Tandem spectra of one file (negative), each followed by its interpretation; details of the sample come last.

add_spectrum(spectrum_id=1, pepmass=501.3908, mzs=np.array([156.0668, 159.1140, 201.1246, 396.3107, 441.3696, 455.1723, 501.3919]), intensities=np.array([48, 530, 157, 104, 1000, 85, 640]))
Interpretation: Neutral losses: C2H4O2 to 441.3696. Formula candidates: C27H53N2O6- 0.74. Assuming C27H53N2O6-: peaks explained: 441.3696 C25H49N2O4-, 201.1246 C9H17N2O3-, 159.1140 C7H15N2O2-, 156.0668 C7H10NO3-. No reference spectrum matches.

add_spectrum(spectrum_id=2, pepmass=684.4189, mzs=np.array([323.2090, 341.2195, 469.3397, 594.3878]), intensities=np.array([100, 439, 187, 1000]), assignment=["C16H27N4O3-", "C16H29N4O4-", "", "C30H52N5O7-"])
Interpretation: Tentative composition C33H58N5O10-.

add_spectrum(spectrum_id=3, pepmass=660.3738, mzs=np.array([61.9881, 88.0402, 129.0669, 151.0878, 168.1146, 186.1253, 225.1360, 243.1472, 281.1620, 299.1725, 313.1868, 368.1939, 424.2201, 455.3241, 580.3720, 624.3978, 660.3755]), intensities=np.array([59, 52, 94, 149, 77, 57, 54, 44, 420, 595, 40, 124, 44, 157, 841, 504, 1000]), assignment=["", "C3H6NO2-", "C5H9N2O2-", "C8H11N2O-", "C8H14N3O-", "C8H16N3O2-", "C10H17N4O2-", "C10H19N4O3-", "C13H21N4O3-", "C13H23N4O4-", "C13H29O8-", "C16H26N5O5-", "C19H30N5O6-", "C23H43N4O5-", "", "C31H54N5O8-", "C31H55ClN5O8- (precursor)"])
Interpretation: Ion C31H55ClN5O8-, likely [M+Cl]- of C31H55N5O8; structure open.

add_spectrum(spectrum_id=4, pepmass=630.3640, mzs=np.array([129.0669, 193.1346, 228.1717, 285.1566, 285.1932, 323.2091, 341.2195, 396.2254, 469.3403, 594.3877, 630.3638]), intensities=np.array([65, 92, 77, 145, 64, 124, 443, 244, 92, 760, 1000]), assignment=["C5H9N2O2-", "C11H17N2O-", "C11H22N3O2-", "C12H21N4O4-", "C13H25N4O3-", "C16H27N4O3-", "C16H29N4O4-", "C18H30N5O5-", "", "C30H52N5O7-", "C30H53ClN5O7- (precursor)"])
Interpretation: Ion C30H53ClN5O7-, likely [M+Cl]- of C30H53N5O7; structure open.
Possible structures for C30H53N5O7 [M+Cl]- (probability): emericellamide C, CCCCCCCC1OC(=O)C(C)NC(=O)C(C)NC(=O)C(CC(C)C)NC(=O)C(C(C)C)NC(=O)CNC(=O)C1C 0.09 | emericellamide D, CCCCCCC(C)C1CC(=O)NCC(=O)NC(C(C)C)C(=O)NC(CC(C)C)C(=O)NC(C)C(=O)NC(C)C(=O)O1 0.04 | CCCCCCCC1OC(=O)C(CC(C)C)NC(=O)C(C(C)C)NC(=O)C(C)NC(=O)C(C)NC(=O)CNC(=O)C1C 0.04 | other 0.83

add_spectrum(spectrum_id=5, pepmass=684.4189, mzs=np.array([327.2034, 341.2193, 469.3394, 594.3876, 684.4191]), intensities=np.array([86, 111, 96, 1000, 79]), assignment=["", "C16H29N4O4-", "", "C30H52N5O7-", "C33H58N5O10- (precursor)"])
Interpretation: Tentative composition C33H58N5O10-.

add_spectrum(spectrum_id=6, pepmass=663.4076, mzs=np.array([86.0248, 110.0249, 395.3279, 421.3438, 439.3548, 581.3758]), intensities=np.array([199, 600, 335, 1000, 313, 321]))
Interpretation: Fragments with one fitting formula: 110.0249 C5H4NO2-, 86.0248 C3H4NO2-. Formula: undetermined. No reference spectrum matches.

add_spectrum(spectrum_id=7, pepmass=662.3733, mzs=np.array([323.2088, 341.2194, 363.2016, 469.3393, 594.3876, 616.3694, 662.3742]), intensities=np.array([161, 662, 190, 201, 1000, 146, 376]), assignment=["C16H27N4O3-", "C16H29N4O4-", "", "", "C30H52N5O7-", "C30H51N5NaO7-", "C31H53N5NaO9- (precursor)"])
Interpretation: Tentative composition C31H53N5NaO9-. Another ion of the same compound would help confirm this.

add_spectrum(spectrum_id=8, pepmass=630.3640, mzs=np.array([88.0401, 165.1034, 295.1776, 313.1880, 327.2036, 469.3389, 594.3874, 630.3643]), intensities=np.array([72, 63, 140, 356, 130, 163, 841, 1000]), assignment=["C3H6NO2-", "C9H13N2O-", "C14H23N4O3-", "C14H25N4O4-", "C15H27N4O4-", "C24H45N4O5-", "C30H52N5O7-", "C30H53ClN5O7- (precursor)"])
Interpretation: Tentative composition C30H53ClN5O7-.
Possible structures for C30H53N5O7 [M+Cl]- (probability): CCCCCCCC1OC(=O)C(CC(C)C)NC(=O)C(C(C)C)NC(=O)C(C)NC(=O)C(C)NC(=O)CNC(=O)C1C 0.05 | emericellamide D, CCCCCCC(C)C1CC(=O)NCC(=O)NC(C(C)C)C(=O)NC(CC(C)C)C(=O)NC(C)C(=O)NC(C)C(=O)O1 0.04 | CCCCCCCCCC1OC(=O)C(C)NC(=O)C(C)NC(=O)C(CC(C)C)NC(=O)C(C(C)C)NC(=O)CNC1=O (in silico) 0.03 | other 0.88

add_spectrum(spectrum_id=9, pepmass=630.3640, mzs=np.array([129.0670, 193.1346, 210.1617, 228.1717, 267.1828, 285.1570, 285.1935, 323.2089, 341.2194, 396.2254, 452.2519, 469.3396, 594.3875, 630.3641]), intensities=np.array([67, 97, 39, 85, 38, 115, 73, 140, 523, 172, 43, 159, 731, 1000]), assignment=["C5H9N2O2-", "C11H17N2O-", "C11H20N3O-", "C11H22N3O2-", "C13H23N4O2-", "C12H21N4O4-", "C13H25N4O3-", "C16H27N4O3-", "C16H29N4O4-", "C18H30N5O5-", "C21H34N5O6-", "C24H45N4O5-", "C30H52N5O7-", "C30H53ClN5O7- (precursor)"])
Interpretation: Ion C30H53ClN5O7-, likely [M+Cl]- of C30H53N5O7; structure open.
Possible structures for C30H53N5O7 [M+Cl]- (probability): emericellamide C, CCCCCCCC1OC(=O)C(C)NC(=O)C(C)NC(=O)C(CC(C)C)NC(=O)C(C(C)C)NC(=O)CNC(=O)C1C 0.09 | emericellamide D, CCCCCCC(C)C1CC(=O)NCC(=O)NC(C(C)C)C(=O)NC(CC(C)C)C(=O)NC(C)C(=O)NC(C)C(=O)O1 0.04 | CCCCCCCC1OC(=O)C(CC(C)C)NC(=O)C(C(C)C)NC(=O)C(C)NC(=O)C(C)NC(=O)CNC(=O)C1C 0.04 | other 0.83

add_spectrum(spectrum_id=10, pepmass=521.2079, mzs=np.array([116.0505, 340.0857, 446.1627, 521.2083]), intensities=np.array([30, 17, 13, 1000]), assignment=["C8H6N-", "C21H12N2O3-•", "C29H22N2O3-•", "C32H29N2O5- (precursor)"])
Interpretation: Tentative composition C32H29N2O5-. This scan alone may not settle the call.

add_spectrum(spectrum_id=11, pepmass=660.3741, mzs=np.array([61.9880, 73.0406, 88.0403, 112.0404, 129.0671, 151.0876, 168.1143, 186.1249, 225.1364, 281.1621, 299.1725, 368.1940, 455.3245, 580.3723, 624.3985]), intensities=np.array([92, 80, 184, 70, 181, 275, 548, 127, 177, 161, 486, 113, 210, 1000, 184]), assignment=["", "C2H5N2O-", "C3H6NO2-", "C5H6NO2-", "C5H9N2O2-", "C8H11N2O-", "C8H14N3O-", "C8H16N3O2-", "C10H17N4O2-", "C13H21N4O3-", "C13H23N4O4-", "C16H26N5O5-", "C23H43N4O5-", "", "C31H54N5O8-"])
Interpretation: Ion C31H55ClN5O8-, likely [M+Cl]- of C31H55N5O8; structure open.

add_spectrum(spectrum_id=12, pepmass=594.3872, mzs=np.array([72.0453, 88.0404, 98.0248, 112.0401, 129.0669, 155.0824, 159.0775, 167.1186, 193.1344, 210.1612, 228.1715, 267.1821, 285.1932, 299.1725, 320.2357, 323.2089, 341.2193, 410.2404, 466.2655, 469.3393, 594.3876]), intensities=np.array([13, 37, 13, 13, 41, 10, 11, 23, 67, 43, 69, 31, 33, 17, 18, 64, 516, 44, 17, 163, 1000]), assignment=["", "C3H6NO2-", "", "", "C5H9N2O2-", "", "", "C9H15N2O-", "C11H17N2O-", "C11H20N3O-", "C11H22N3O2-", "", "C13H25N4O3-", "", "", "C16H27N4O3-", "C16H29N4O4-", "C19H32N5O5-", "", "C24H45N4O5-", "C30H52N5O7- (precursor)"])
Interpretation: [M-H]- of C30H53N5O7; a weak lead is CCCCCCC(C)C1OC(=O)CNC(=O)C(C)NC(=O)C(CC(C)C)NC(=O)C(C(C)C)NC(=O)CNC(=O)C1C or something close to it. Likely class: Peptidomimetics.
Possible structures for C30H53N5O7 [M-H]- (probability): emericellamide C, CCCCCCCC1OC(=O)C(C)NC(=O)C(C)NC(=O)C(CC(C)C)NC(=O)C(C(C)C)NC(=O)CNC(=O)C1C 0.30 | CCCCCCC(C)C1OC(=O)CNC(=O)C(C)NC(=O)C(CC(C)C)NC(=O)C(C(C)C)NC(=O)CNC(=O)C1C 0.07 | emericellamide D, CCCCCCC(C)C1CC(=O)NCC(=O)NC(C(C)C)C(=O)NC(CC(C)C)C(=O)NC(C)C(=O)NC(C)C(=O)O1 0.06 | CCCCCC(C)C1OC(=O)C(C)NC(=O)C(C)NC(=O)C(CC(C)C)NC(=O)C(C(C)C)NC(=O)CNC(=O)C1C (in silico) 0.03 | other 0.54

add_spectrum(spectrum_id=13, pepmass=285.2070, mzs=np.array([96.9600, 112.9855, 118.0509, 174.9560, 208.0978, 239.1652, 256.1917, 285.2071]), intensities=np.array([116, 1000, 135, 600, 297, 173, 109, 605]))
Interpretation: Tentative composition C16H29O4-. Some main peaks are unassigned, so the spectrum may be mixed.

add_spectrum(spectrum_id=14, pepmass=660.3738, mzs=np.array([151.0877, 168.1139, 281.1618, 299.1724, 368.1935, 455.3242, 580.3719, 624.3982, 660.3754]), intensities=np.array([116, 80, 364, 577, 137, 149, 787, 476, 1000]), assignment=["C8H11N2O-", "C8H14N3O-", "C13H21N4O3-", "C13H23N4O4-", "C16H26N5O5-", "C23H43N4O5-", "C29H50N5O7-", "C31H54N5O8-", "C31H55ClN5O8- (precursor)"])
Interpretation: Ion C31H55ClN5O8-, likely [M+Cl]- of C31H55N5O8; structure open.

add_spectrum(spectrum_id=15, pepmass=585.3281, mzs=np.array([97.0659, 125.0973, 155.9999, 171.1028, 187.0977, 243.1240, 261.1347, 415.2335, 431.2286, 585.3281]), intensities=np.array([18, 302, 18, 147, 299, 27, 65, 119, 109, 1000]), assignment=["C6H9O-", "C8H13O-", "", "C9H15O3-", "C9H15O4-", "C12H19O5-", "C12H21O6-", "C21H35O8-", "C21H35O9-", "C30H49O11- (precursor)"])
Interpretation: Tentative composition C30H49O11-.
